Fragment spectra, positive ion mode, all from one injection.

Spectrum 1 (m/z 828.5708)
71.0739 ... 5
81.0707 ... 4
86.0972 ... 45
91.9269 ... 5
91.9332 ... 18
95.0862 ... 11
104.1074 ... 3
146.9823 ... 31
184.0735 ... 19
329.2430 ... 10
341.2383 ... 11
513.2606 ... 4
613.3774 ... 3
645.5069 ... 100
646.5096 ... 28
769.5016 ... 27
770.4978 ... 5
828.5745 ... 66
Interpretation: Tentatively the lipid PC 35:1;O2 (C43H84NO10P, [M+Na]+). Retention 6.8 min.
Assigned peaks: 81.0707 C6H9+; 86.0972 C5H12N+; 95.0862 C7H11+; 146.9823 C2H5NaO4P+; 769.5016 C40H75NaO10P+ loss of C3H9N; 770.4978 C39H74NNaO10P+ loss of C4H10; 828.5745 precursor

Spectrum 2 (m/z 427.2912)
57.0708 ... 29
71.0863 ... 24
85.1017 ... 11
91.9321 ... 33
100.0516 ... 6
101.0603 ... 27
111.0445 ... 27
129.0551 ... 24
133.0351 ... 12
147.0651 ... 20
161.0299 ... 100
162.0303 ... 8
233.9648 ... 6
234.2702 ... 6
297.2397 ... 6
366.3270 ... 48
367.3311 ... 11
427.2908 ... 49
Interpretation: Fragments with one fitting formula: 85.1017 C6H13+, 71.0863 C5H11+, 57.0708 C4H9+. Retention 6.8 min.

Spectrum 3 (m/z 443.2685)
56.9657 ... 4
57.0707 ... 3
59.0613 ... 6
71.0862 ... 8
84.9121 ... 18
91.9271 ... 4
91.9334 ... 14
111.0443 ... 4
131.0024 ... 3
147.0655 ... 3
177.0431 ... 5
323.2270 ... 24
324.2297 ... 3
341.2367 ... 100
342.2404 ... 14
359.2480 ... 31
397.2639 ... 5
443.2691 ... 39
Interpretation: Fragments with one fitting formula: 71.0862 C5H11+, 59.0613 C2H7N2+. Tentative formulas, best first: C21H39N4O4S+ 0.11. Retention 6.8 min.

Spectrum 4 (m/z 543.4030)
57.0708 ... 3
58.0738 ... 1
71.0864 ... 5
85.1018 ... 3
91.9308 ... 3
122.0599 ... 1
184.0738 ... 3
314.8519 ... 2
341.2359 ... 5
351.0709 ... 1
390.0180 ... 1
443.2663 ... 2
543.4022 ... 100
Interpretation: Fragments with one fitting formula: 85.1018 C6H13+, 71.0864 C5H11+, 57.0708 C4H9+. Retention 6.8 min.

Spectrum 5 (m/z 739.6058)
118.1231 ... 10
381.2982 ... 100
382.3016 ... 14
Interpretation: Tentative composition C42H84NaO8+. A better scan would help confirm this. Retention 6.8 min.
Assigned peaks: 381.2982 C21H42NaO4+

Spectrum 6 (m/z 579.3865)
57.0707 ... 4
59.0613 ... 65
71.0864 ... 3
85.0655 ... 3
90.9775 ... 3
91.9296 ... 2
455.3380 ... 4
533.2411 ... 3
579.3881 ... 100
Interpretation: Tentative formulas, best first: C28H55N2O10+ 0.59. Under C28H55N2O10+: main product ions: 71.0864 C5H11+, 59.0613 C2H7N2+, 57.0707 C4H9+. Retention 6.8 min.

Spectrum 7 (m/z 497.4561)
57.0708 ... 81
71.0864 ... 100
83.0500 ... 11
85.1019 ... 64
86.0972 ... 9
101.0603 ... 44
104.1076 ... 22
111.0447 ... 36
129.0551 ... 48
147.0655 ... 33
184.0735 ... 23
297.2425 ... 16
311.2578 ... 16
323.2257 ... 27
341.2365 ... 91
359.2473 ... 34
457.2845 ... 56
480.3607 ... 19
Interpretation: Tentative composition C31H61O4+. Class: Fatty Acyls. Retention 6.8 min.
Assigned peaks: 57.0708 C4H9+; 71.0864 C5H11+; 83.0500 C5H7O+; 85.1019 C6H13+; 101.0603 C5H9O2+; 111.0447 C6H7O2+; 129.0551 C6H9O3+; 147.0655 C6H11O4+; 297.2425 C18H33O3+; 311.2578 C19H35O3+ loss of C12H26O

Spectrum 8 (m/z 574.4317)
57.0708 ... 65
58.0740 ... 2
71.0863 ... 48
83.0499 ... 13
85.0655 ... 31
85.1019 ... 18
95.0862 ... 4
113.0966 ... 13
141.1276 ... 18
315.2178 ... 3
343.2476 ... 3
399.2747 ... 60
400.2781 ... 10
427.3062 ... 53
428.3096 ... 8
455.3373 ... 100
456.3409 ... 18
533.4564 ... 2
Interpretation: Fragments with one fitting formula: 85.1019 C6H13+, 71.0863 C5H11+, 57.0708 C4H9+. Retention 6.8 min.

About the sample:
Sample origin: Homo sapiens
Mass spectrometer: Q-Exactive
Preparation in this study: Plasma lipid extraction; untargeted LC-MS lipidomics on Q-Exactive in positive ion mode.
Material: plasma
Method: positive mode LC-MS, Q-Exactive
Clinical group: early-stage lung cancer
Title: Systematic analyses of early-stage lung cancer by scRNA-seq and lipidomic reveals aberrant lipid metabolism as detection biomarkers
